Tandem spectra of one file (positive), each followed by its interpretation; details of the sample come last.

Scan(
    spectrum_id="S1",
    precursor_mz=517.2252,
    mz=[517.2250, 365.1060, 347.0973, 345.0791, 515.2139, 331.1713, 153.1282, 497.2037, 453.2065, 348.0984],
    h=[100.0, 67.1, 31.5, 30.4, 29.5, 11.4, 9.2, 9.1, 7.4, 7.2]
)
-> Low-mass fragments fit 153.1282 C10H17O+. Retention time: 3.6 min.

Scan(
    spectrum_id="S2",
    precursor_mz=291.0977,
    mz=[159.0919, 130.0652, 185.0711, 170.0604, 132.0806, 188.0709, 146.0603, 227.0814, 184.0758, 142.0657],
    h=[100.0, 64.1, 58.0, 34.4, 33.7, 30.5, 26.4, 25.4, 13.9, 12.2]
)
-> [M+H]+ of C14H14N2O5; best candidate, uncertain: Malonyltryptophan, O=C(O)CC(=O)NC(Cc1c[nH]c2ccccc12)C(=O)O. Retention time: 3.6 min.
Chance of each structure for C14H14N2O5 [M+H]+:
- Malonyltryptophan, O=C(O)CC(=O)NC(Cc1c[nH]c2ccccc12)C(=O)O, p=0.67
- not listed, p=0.33
Peaks:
- 130.0652 C9H8N+ (C5H7NO5 lost)
- 132.0806 C9H10N+ (C5H5NO5 lost)
- 142.0657 C10H8N+ (C4H7NO5 lost)
- 146.0603 C9H8NO+ (C5H7NO4 lost)
- 159.0919 C10H11N2+ (C4H4O5 lost)
- 170.0604 C11H8NO+ (C3H7NO4 lost)
- 184.0758 C12H10NO+ (C2H5NO4 lost)
- 185.0711 C11H9N2O+ (C3H6O4 lost)
- 188.0709 C11H10NO2+ (C3H5NO3 lost)
- 227.0814 C13H11N2O2+ (CH2O2 + H2O lost)

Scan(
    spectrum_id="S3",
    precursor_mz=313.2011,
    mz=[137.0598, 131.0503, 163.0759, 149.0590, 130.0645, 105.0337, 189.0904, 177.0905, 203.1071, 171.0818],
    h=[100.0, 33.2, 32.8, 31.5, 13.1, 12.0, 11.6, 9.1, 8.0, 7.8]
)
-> Likely formula C17H28O5 ([M+H]+, ion C17H29O5+). Retention time: 3.6 min.
Peaks:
- 105.0337 C7H5O+
- 131.0503 C9H7O+ (C8H22O4 lost)
- 163.0759 C10H11O2+ (C7H18O3 lost)
- 171.0818 C12H11O+ (C5H18O4 lost)

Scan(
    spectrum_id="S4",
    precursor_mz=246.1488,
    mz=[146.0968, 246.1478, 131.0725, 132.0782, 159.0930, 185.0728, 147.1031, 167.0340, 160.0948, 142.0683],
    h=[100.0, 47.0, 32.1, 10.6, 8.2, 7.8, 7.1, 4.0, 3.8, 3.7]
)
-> Best ion formula, uncertain: C15H20NO2+. Retention time: 3.6 min.
Peaks:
- 131.0725 C9H9N+•
- 146.0968 C10H12N+ (C5H8O2 lost)
- 246.1478 precursor

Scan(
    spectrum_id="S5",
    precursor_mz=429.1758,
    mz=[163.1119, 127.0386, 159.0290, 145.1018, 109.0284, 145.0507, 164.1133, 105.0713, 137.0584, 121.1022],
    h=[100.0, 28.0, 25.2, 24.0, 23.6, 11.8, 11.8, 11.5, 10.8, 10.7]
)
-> Likely formula C20H28O10 ([M+H]+, ion C20H29O10+). Retention time: 3.7 min.
Peaks:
- 109.0284 C6H5O2+
- 121.1022 C9H13+
- 127.0386 C6H7O3+
- 145.0507 C6H9O4+
- 145.1018 C11H13+
- 159.0290 C6H7O5+
- 163.1119 C11H15O+

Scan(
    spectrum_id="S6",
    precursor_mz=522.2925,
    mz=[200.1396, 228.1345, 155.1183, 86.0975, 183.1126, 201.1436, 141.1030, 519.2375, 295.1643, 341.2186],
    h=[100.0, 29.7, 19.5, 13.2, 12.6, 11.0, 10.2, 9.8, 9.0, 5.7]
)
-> Low-mass fragments fit 155.1183 C8H15N2O+, 141.1030 C7H13N2O+. Retention time: 3.7 min.

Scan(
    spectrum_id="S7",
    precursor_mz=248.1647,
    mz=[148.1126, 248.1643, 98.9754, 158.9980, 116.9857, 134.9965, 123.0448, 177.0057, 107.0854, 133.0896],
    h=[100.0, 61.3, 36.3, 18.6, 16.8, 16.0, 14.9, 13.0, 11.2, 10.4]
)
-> Likely formula C15H21NO2 ([M+H]+, ion C15H22NO2+). Retention time: 3.8 min.
Peaks:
- 107.0854 C8H11+ (C7H11NO2 lost)
- 123.0448 C7H7O2+ (C8H15N lost)
- 133.0896 C9H11N+•
- 148.1126 C10H14N+ (C5H8O2 lost)
- 248.1643 precursor

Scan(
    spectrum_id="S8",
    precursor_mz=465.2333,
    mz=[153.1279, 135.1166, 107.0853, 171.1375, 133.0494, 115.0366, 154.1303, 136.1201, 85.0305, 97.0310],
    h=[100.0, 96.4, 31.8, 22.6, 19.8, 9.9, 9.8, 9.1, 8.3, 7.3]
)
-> Likely formula C21H36O11 ([M+H]+, ion C21H37O11+). Retention time: 3.8 min.
Peaks:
- 107.0853 C8H11+
- 133.0494 C5H9O4+
- 135.1166 C10H15+
- 153.1279 C10H17O+
- 171.1375 C10H19O2+

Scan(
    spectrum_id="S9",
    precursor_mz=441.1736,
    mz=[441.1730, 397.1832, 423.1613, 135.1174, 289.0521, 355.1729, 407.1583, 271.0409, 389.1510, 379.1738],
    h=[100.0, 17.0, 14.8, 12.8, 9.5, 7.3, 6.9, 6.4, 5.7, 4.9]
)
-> Best ion formula, uncertain: C19H30NaO10+. Retention time: 3.8 min.

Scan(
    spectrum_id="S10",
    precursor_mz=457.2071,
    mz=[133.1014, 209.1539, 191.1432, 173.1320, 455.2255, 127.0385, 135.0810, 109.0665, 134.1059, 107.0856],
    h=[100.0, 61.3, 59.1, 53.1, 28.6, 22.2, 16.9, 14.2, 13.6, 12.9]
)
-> Likely formula C22H32O10 ([M+H]+, ion C22H33O10+). Retention time: 3.8 min.
Chance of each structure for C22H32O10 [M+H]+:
- CC1=CC(=O)CC(C)(C)C1C=CC(C)OC1OC(COC(=O)CC(=O)O)C(O)C(O)C1O (in silico), p=0.09
- CC(=O)C=CC1=C(C)CC(OC2OC(COC(=O)CC(=O)O)C(O)C(O)C2O)CC1(C)C (in silico), p=0.05
- not listed, p=0.86
Peaks:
- 107.0856 C8H11+
- 127.0385 C6H7O3+
- 133.1014 C10H13+
- 135.0810 C9H11O+
- 173.1320 C13H17+
- 191.1432 C13H19O+
- 209.1539 C13H21O2+

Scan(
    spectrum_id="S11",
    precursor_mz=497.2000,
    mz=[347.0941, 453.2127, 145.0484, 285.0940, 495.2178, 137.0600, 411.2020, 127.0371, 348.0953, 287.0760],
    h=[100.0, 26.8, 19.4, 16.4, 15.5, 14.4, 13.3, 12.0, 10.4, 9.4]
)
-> Best ion formula, uncertain: C22H34NaO11+. Retention time: 3.8 min.

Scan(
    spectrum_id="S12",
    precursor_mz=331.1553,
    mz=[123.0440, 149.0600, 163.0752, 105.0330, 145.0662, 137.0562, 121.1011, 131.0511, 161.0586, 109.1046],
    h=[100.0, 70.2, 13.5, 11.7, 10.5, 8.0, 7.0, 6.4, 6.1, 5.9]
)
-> Likely formula C19H22O5 ([M+H]+, ion C19H23O5+). Retention time: 3.9 min.
Peaks:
- 105.0330 C7H5O+
- 121.1011 C9H13+
- 123.0440 C7H7O2+
- 145.0662 C10H9O+ (C9H14O4 lost)
- 149.0600 C9H9O2+ (C10H14O3 lost)
- 163.0752 C10H11O2+ (C9H12O3 lost)

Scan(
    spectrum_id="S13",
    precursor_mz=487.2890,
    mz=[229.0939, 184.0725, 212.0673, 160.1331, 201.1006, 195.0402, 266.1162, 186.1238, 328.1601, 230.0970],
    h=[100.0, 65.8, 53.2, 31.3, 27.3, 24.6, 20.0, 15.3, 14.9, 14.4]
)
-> Not annotated. Retention time: 4.0 min.

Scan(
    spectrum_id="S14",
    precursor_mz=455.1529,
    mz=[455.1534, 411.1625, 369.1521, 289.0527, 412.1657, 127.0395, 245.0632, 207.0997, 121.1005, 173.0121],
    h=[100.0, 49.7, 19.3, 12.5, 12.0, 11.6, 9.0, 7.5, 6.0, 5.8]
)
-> Likely formula C19H28O11 ([M+Na]+, ion C19H28NaO11+). Retention time: 4.0 min.
Peaks:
- 127.0395 C6H7O3+
- 207.0997 C10H16NaO3+
- 245.0632 C8H14NaO7+
- 289.0527 C9H14NaO9+ (C10H14O2 lost)
- 369.1521 C16H26NaO8+ (C3H2O3 lost)
- 411.1625 C18H28NaO9+ (CO2 lost)
- 455.1534 precursor

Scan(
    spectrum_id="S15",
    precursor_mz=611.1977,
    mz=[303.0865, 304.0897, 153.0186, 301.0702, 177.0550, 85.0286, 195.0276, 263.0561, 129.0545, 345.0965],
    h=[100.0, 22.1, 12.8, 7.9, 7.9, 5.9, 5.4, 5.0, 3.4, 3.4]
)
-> [M+H]+ of C28H34O15; a weak lead is Hesperidin, COc1ccc(C2CC(=O)c3c(O)cc(OC4OC(COC5OC(C)C(O)C(O)C5O)C(O)C(O)C4O)cc3O2)cc1O or something close to it. Retention time: 4.1 min.
Chance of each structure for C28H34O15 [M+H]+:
- Hesperidin, COc1ccc(C2CC(=O)c3c(O)cc(OC4OC(COC5OC(C)C(O)C(O)C5O)C(O)C(O)C4O)cc3O2)cc1O, p=0.52
- Neohesperidin, COc1ccc(C2CC(=O)c3c(O)cc(OC4OC(CO)C(O)C(O)C4OC4OC(C)C(O)C(O)C4O)cc3O2)cc1O, p=0.15
- not listed, p=0.33
Peaks:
- 85.0286 C4H5O2+
- 153.0186 C7H5O4+
- 177.0550 C10H9O3+
- 263.0561 C13H11O6+
- 301.0702 C16H13O6+
- 303.0865 C16H15O6+

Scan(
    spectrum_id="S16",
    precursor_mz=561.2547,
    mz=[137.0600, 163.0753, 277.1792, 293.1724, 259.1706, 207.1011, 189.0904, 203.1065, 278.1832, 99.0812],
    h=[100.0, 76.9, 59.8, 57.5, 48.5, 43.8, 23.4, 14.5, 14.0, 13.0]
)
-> Low-mass fragments fit 99.0812 C6H11O+. Retention time: 4.1 min.

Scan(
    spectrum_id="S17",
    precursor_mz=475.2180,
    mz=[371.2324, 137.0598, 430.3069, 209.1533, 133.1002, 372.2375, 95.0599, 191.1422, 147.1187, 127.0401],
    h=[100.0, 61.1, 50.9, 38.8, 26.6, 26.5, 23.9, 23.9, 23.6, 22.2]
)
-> Best ion formula, uncertain: C22H35O11+. This scan alone may not settle the call. Much of the strong signal is not assigned to this ion. Retention time: 4.1 min.

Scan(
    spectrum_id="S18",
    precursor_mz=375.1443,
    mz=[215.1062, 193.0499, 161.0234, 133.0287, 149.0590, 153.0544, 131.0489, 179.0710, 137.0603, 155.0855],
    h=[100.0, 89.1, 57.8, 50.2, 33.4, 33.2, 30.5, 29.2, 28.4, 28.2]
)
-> Best ion formula, uncertain: C20H23O7+. Retention time: 4.1 min.
Peaks:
- 131.0489 C9H7O+
- 133.0287 C8H5O2+
- 153.0544 C8H9O3+
- 155.0855 C12H11+
- 161.0234 C9H5O3+
- 179.0710 C10H11O3+ (C10H12O4 lost)
- 193.0499 C10H9O4+ (C10H14O3 lost)

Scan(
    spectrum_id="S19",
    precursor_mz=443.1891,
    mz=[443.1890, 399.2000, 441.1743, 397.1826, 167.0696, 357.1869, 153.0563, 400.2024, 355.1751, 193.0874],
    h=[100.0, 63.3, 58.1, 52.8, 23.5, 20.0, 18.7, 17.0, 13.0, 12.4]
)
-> Likely formula C19H32O10 ([M+Na]+, ion C19H32NaO10+). This scan alone may not settle the call. Retention time: 4.2 min.
Peaks:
- 193.0874 C11H13O3+
- 397.1826 C18H30NaO8+ (CH2O2 lost)
- 399.2000 C18H32NaO8+ (CO2 lost)
- 443.1890 precursor

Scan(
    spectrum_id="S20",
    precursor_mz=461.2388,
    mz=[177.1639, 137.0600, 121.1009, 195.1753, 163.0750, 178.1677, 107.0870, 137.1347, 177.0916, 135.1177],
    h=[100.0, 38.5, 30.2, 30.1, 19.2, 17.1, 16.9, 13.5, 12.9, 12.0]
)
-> Likely formula C22H36O10 ([M+H]+, ion C22H37O10+). Retention time: 4.2 min.
Peaks:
- 121.1009 C9H13+
- 135.1177 C10H15+
- 163.0750 C10H11O2+
- 177.0916 C11H13O2+
- 177.1639 C13H21+
- 195.1753 C13H23O+

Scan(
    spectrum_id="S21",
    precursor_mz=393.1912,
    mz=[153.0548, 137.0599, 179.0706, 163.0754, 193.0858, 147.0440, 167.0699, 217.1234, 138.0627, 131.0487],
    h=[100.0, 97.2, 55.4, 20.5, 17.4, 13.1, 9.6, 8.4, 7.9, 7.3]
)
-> [M+H]+ of C21H28O7; best candidate, uncertain: COc1cc(CCC(O)CC(O)CCc2cc(O)c(O)c(OC)c2)ccc1O. Retention time: 4.2 min.
Chance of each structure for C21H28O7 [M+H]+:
- COc1cc(CCC(O)CC(O)CCc2cc(O)c(O)c(OC)c2)ccc1O, p=0.56
- COc1ccc(CCC(O)CC(O)CCc2cc(O)c(O)c(OC)c2)cc1O, p=0.06
- not listed, p=0.38
Peaks:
- 131.0487 C9H7O+
- 147.0440 C9H7O2+
- 153.0548 C8H9O3+
- 163.0754 C10H11O2+
- 167.0699 C9H11O3+
- 179.0706 C10H11O3+
- 193.0858 C11H13O3+
- 217.1234 C14H17O2+ (C7H12O5 lost)

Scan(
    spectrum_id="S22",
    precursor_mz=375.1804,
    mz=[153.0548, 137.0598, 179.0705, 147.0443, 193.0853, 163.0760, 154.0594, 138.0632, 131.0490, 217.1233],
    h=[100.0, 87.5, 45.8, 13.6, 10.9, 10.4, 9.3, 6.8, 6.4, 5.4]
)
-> [M+H]+ of C21H26O6; a weak lead is Hexahydrocurcumin, COc1cc(CCC(=O)CC(O)CCc2ccc(O)c(OC)c2)ccc1O or something close to it. Likely class: Diarylheptanoids. Retention time: 4.2 min.
Peaks:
- 131.0490 C9H7O+
- 147.0443 C9H7O2+
- 153.0548 C8H9O3+
- 163.0760 C10H11O2+
- 179.0705 C10H11O3+ (C11H16O3 lost)
- 217.1233 C14H17O2+ (C7H10O4 lost)

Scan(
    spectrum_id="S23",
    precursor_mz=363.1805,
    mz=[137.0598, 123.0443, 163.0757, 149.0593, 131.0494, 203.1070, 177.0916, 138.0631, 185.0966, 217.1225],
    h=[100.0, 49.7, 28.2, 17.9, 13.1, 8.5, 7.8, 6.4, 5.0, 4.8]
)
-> [M+H]+ of C20H26O6; a weak lead is COc1cc(CCC(O)CC(O)CCc2ccc(O)c(O)c2)ccc1O or something close to it. Retention time: 4.3 min.
Chance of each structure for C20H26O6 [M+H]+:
- COc1cc(CCC(O)CC(O)CCc2ccc(O)c(O)c2)ccc1O, p=0.39
- Secoisolariciresinol, COc1cc(CC(CO)C(CO)Cc2ccc(O)c(OC)c2)ccc1O, p=0.05
- not listed, p=0.56
Peaks:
- 123.0443 C7H7O2+
- 131.0494 C9H7O+
- 149.0593 C9H9O2+
- 163.0757 C10H11O2+
- 177.0916 C11H13O2+ (C9H14O4 lost)
- 185.0966 C13H13O+ (C7H14O5 lost)
- 203.1070 C13H15O2+ (C7H12O4 lost)
- 217.1225 C14H17O2+ (C6H10O4 lost)

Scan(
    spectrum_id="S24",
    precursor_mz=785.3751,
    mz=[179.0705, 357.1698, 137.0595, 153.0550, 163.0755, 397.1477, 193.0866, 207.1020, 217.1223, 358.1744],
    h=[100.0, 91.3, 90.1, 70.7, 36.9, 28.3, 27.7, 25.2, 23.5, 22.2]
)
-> Likely formula C21H28O7 ([2M+H]+, ion C42H57O14+). Another ion of the same compound would help confirm this. Retention time: 4.3 min.
Peaks:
- 153.0550 C8H9O3+
- 163.0755 C10H11O2+
- 179.0705 C10H11O3+
- 193.0866 C11H13O3+
- 207.1020 C12H15O3+
- 217.1223 C14H17O2+
- 357.1698 C21H25O5+

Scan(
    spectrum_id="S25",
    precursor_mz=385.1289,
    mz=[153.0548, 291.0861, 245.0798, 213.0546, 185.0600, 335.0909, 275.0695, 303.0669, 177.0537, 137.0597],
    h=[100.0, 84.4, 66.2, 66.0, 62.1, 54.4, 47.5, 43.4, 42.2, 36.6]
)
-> Best ion formula, uncertain: C21H21O7+. Retention time: 4.3 min.
Peaks:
- 153.0548 C8H9O3+
- 185.0600 C12H9O2+
- 213.0546 C13H9O3+ (C8H12O4 lost)
- 291.0861 C15H15O6+ (C6H6O lost)
- 303.0669 C19H11O4+ (C2H10O3 lost)
- 335.0909 C20H15O5+ (CH6O2 lost)

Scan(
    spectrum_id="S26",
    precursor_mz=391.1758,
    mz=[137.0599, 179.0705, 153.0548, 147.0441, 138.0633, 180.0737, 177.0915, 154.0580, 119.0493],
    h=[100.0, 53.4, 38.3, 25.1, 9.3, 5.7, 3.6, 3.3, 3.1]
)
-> [M+H]+ of C21H26O7; best candidate, uncertain: COc1cc(CCC(=O)CC(O)CCc2cc(O)c(O)c(OC)c2)ccc1O. Retention time: 4.3 min.
Chance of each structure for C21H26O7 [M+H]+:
- COc1cc(CCC(=O)CC(O)CCc2cc(O)c(O)c(OC)c2)ccc1O, p=0.62
- COc1cc(CCC(=O)CC(O)CCc2ccc(O)c(OCO)c2)ccc1O, p=0.04
- not listed, p=0.34
Peaks:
- 147.0441 C9H7O2+
- 153.0548 C8H9O3+
- 179.0705 C10H11O3+

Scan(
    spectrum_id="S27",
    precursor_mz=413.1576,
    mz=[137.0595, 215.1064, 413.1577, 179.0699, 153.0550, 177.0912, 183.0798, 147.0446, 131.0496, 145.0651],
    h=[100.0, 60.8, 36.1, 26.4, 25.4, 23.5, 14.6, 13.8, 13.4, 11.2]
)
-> [M+Na]+ of C21H26O7; a weak lead is COc1cc(CCC(=O)CC(O)CCc2cc(O)c(O)c(OC)c2)ccc1O or something close to it. Retention time: 4.4 min.
Chance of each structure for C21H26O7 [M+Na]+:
- COc1cc(CCC(=O)CC(O)CCc2cc(O)c(O)c(OC)c2)ccc1O, p=0.41
- COc1cc(CCC2CCCC(O)(c3cc(O)c(O)c(OC)c3)O2)ccc1O, p=0.05
- not listed, p=0.54
Peaks:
- 131.0496 C9H7O+
- 145.0651 C10H9O+
- 147.0446 C9H7O2+
- 153.0550 C8H9O3+
- 177.0912 C11H13O2+
- 179.0699 C10H11O3+
- 215.1064 C14H15O2+ (C7H11NaO5 lost)
- 413.1577 precursor

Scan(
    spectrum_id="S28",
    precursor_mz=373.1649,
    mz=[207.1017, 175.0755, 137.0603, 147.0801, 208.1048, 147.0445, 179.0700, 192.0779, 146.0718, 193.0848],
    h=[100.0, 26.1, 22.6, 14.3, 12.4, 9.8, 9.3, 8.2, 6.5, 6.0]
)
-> [M+H]+ of C21H24O6; a weak lead is Tetrahydrocurcumin, COc1cc(CCC(=O)CC(=O)CCc2ccc(O)c(OC)c2)ccc1O or something close to it. Likely class: Diarylheptanoids. This scan alone may not settle the call. Retention time: 4.4 min.
Peaks:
- 147.0445 C9H7O2+
- 147.0801 C10H11O+
- 175.0755 C11H11O2+ (C10H14O4 lost)
- 179.0700 C10H11O3+ (C11H14O3 lost)
- 207.1017 C12H15O3+ (C9H10O3 lost)

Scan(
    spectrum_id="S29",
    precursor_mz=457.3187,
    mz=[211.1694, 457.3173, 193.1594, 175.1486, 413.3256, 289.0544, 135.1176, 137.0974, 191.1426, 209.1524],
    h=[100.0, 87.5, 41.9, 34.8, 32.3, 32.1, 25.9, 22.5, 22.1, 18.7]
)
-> Formula candidates: C26H41N4O3+ (score 0.09, explains 60%). Low-mass fragments fit 135.1176 C10H15+. Retention time: 4.4 min.

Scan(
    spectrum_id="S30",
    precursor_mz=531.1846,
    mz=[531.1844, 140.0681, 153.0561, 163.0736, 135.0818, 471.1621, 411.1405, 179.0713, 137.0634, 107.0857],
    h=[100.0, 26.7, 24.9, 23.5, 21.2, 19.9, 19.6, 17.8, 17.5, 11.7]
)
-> Neutral losses: C2H4O2 to 471.1621. Low-mass fragments fit 107.0857 C8H11+. Retention time: 4.5 min.

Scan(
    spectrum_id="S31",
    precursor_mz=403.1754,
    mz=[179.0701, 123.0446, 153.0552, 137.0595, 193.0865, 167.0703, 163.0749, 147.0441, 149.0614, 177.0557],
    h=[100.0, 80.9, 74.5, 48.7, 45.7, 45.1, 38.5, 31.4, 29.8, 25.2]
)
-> Likely formula C22H26O7 ([M+H]+, ion C22H27O7+). Retention time: 4.5 min.
Chance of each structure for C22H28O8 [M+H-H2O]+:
- COc1cc(CCC(CC(O)CCc2ccc(O)c(O)c2)OC(C)=O)cc(O)c1O, p=0.13
- COc1cc(CCC(O)CC(CCc2ccc(O)c(O)c2)OC(C)=O)cc(O)c1O, p=0.08
- not listed, p=0.79
Peaks:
- 123.0446 C7H7O2+
- 147.0441 C9H7O2+
- 153.0552 C8H9O3+
- 163.0749 C10H11O2+
- 167.0703 C9H11O3+
- 177.0557 C10H9O3+
- 179.0701 C10H11O3+
- 193.0865 C11H13O3+

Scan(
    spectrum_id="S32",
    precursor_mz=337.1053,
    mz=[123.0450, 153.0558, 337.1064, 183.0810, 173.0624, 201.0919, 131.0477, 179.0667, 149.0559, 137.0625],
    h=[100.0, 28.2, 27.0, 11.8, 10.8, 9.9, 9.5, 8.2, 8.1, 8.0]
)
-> Best ion formula, uncertain: C18H18NaO5+. Retention time: 4.5 min.
Peaks:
- 123.0450 C7H7O2+
- 131.0477 C7H8NaO+
- 153.0558 C8H9O3+ (C10H9NaO2 lost)
- 183.0810 C13H11O+ (C5H7NaO4 lost)
- 201.0919 C13H13O2+ (C5H5NaO3 lost)
- 337.1064 precursor

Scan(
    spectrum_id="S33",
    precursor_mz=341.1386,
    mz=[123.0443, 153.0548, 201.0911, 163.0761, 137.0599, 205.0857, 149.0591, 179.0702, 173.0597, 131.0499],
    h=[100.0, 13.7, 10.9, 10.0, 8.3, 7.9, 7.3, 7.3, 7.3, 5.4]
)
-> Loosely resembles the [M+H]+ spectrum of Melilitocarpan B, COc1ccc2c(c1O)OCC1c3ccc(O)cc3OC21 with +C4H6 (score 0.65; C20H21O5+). Low-mass fragments fit 153.0548 C8H9O3+, 123.0443 C7H7O2+. Retention time: 4.5 min.

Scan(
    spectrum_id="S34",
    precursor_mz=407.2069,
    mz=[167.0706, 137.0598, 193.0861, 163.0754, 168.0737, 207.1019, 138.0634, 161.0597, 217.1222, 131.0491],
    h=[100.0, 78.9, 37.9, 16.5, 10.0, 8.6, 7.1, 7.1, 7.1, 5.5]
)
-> [M+H]+ of C22H30O7; best candidate, uncertain: COc1cc(CCC(O)CC(O)CCc2cc(OC)c(O)c(OC)c2)ccc1O. Retention time: 4.6 min.
Chance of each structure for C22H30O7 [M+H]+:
- COc1cc(CCC(O)CC(O)CCc2cc(OC)c(O)c(OC)c2)ccc1O, p=0.66
- not listed, p=0.34
Peaks:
- 131.0491 C9H7O+
- 161.0597 C10H9O2+
- 163.0754 C10H11O2+
- 167.0706 C9H11O3+
- 193.0861 C11H13O3+
- 207.1019 C12H15O3+
- 217.1222 C14H17O2+ (C8H14O5 lost)

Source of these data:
Source given for the study: food metagenome
Acquired on: maXis
Preparation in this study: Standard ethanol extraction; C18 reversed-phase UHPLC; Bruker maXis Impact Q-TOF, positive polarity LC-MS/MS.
Sample: extract: ethanol; material: raw ginger; method: C18 RP-UHPLC, positive mode LC-MS/MS, Bruker maXis Impact
Title: GFOP - Food - Plate2 fruit vegetable
Accession: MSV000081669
